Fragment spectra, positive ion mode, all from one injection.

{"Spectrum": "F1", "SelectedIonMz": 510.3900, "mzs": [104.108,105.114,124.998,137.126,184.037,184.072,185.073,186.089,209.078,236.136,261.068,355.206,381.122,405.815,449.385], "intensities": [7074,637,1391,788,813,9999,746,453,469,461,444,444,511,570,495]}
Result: The ion is C26H57NO6P+. A better scan would help confirm this. tR 6.8 min.

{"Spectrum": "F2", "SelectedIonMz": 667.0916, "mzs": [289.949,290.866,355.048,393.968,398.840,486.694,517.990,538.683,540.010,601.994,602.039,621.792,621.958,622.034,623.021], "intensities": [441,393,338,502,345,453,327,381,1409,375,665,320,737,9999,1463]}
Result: Losses from the precursor: C2H7N to 622.034. tR 2.3 min.

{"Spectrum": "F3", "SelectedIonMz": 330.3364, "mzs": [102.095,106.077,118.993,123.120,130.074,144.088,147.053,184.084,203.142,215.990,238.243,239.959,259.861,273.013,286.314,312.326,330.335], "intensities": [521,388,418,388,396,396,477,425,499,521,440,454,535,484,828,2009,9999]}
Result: Ion formula probably C20H44NO2+. tR 6.1 min.

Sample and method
Species named by the depositors: Coral
Instrument: Q Exactive
Study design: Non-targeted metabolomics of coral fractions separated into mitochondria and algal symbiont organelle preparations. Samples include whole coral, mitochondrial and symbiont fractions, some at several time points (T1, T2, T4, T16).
Title: Coral Organelles
Keywords: Coral, non-targted metabolomics
MassIVE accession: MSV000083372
